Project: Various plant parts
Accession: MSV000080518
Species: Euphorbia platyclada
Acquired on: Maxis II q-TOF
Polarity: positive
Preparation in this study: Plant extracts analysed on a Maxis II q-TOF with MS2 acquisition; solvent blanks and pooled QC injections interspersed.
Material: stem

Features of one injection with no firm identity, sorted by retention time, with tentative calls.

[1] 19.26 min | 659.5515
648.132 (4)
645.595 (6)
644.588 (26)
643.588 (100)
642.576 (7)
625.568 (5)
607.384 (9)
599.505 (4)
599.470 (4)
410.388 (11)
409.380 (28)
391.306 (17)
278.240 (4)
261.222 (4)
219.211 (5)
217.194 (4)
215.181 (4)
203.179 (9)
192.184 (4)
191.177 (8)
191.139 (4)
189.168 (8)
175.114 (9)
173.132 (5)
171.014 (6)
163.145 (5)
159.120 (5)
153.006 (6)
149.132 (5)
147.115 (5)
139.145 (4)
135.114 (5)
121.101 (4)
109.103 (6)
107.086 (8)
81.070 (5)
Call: Best ion formula, uncertain: C40H76NaO5+. Another ion of the same compound would help confirm this. Some main peaks are unassigned, so the spectrum may be mixed.

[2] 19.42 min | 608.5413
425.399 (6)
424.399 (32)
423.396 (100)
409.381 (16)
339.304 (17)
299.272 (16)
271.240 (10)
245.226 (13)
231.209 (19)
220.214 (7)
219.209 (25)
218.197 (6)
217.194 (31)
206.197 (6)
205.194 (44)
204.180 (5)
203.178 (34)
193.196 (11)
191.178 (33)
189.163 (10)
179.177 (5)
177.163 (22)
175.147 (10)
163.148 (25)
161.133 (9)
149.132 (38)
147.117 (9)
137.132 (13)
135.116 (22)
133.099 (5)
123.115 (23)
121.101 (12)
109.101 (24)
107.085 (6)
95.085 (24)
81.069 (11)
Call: Tentative formulas, best first: C41H70NO2+ (95% of fragment height). If C41H70NO2+: assigned ions: 423.396 C31H51+, 409.381 C30H49+, 339.304 C25H39+, 299.272 C22H35+, 271.240 C20H31+, 245.226 C18H29+, 231.209 C17H27+, 219.209 C16H27+, 217.194 C16H25+, 205.194 C15H25+, 193.196 C14H25+, 175.147 C13H19+, 161.133 C12H17+, 147.117 C11H15+, 133.099 C10H13+, 109.101 C8H13+, 107.085 C8H11+, 95.085 C7H11+, 81.069 C6H9+.

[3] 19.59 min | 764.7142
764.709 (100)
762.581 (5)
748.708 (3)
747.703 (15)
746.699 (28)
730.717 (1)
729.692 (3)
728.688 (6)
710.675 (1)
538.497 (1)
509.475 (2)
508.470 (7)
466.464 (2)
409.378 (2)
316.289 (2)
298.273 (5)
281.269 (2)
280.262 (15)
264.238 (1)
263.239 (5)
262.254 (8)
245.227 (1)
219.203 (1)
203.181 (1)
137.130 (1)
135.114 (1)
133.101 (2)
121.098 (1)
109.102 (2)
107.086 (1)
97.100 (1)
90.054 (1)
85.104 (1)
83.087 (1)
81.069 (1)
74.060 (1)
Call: Best ion formula, uncertain: C48H94NO5+. Confidence 0.65.
Fragment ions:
81.069 = C6H9+
97.100 = C7H13+
109.102 = C8H13+
133.101 = C10H13+
245.227 = C18H29+
262.254 = C18H32N+
263.239 = C18H31O+
280.262 = C18H34NO+
298.273 = C18H36NO2+
409.378 = C30H49+
466.464 = C30H60NO2+
508.470 = C32H62NO3+
710.675 = C48H88NO2+ (3 H2O lost)
728.688 = C48H90NO3+ (2 H2O lost)
746.699 = C48H92NO4+ (H2O lost)
764.709 = precursor

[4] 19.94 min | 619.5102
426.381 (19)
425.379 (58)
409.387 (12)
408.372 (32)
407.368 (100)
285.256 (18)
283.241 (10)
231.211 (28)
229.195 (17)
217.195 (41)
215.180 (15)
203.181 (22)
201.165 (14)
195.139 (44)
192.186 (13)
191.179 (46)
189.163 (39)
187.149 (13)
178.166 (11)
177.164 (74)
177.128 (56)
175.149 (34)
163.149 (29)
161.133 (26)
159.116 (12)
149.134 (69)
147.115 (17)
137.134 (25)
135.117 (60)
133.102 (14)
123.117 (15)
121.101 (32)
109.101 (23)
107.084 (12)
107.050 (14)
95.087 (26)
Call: Tentative formulas, best first: C42H67O3+ (100% of fragment height). Fragments with one fitting formula: 95.087 C7H11+.

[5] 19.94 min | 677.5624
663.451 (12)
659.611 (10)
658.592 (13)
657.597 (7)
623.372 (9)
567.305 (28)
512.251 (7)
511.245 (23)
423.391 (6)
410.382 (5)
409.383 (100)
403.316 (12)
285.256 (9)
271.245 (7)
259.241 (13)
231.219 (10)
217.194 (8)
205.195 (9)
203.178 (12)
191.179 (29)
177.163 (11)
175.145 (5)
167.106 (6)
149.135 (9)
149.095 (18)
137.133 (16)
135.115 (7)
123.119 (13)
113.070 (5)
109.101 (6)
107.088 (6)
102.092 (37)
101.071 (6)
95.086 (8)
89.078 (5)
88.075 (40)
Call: Fragments with one fitting formula: 101.071 C4H9N2O+, 88.075 C4H10NO+.

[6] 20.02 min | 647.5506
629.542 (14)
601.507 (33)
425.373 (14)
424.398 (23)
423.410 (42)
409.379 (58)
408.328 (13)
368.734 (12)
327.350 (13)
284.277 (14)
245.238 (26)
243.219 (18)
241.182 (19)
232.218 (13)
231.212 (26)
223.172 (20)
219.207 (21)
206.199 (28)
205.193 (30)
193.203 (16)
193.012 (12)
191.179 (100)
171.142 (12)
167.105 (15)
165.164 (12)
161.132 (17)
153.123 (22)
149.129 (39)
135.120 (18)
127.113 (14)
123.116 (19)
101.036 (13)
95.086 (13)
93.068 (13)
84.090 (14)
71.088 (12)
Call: Best ion formula, uncertain: C41H73O5+. What was isolated is the M+2 isotope of that ion.
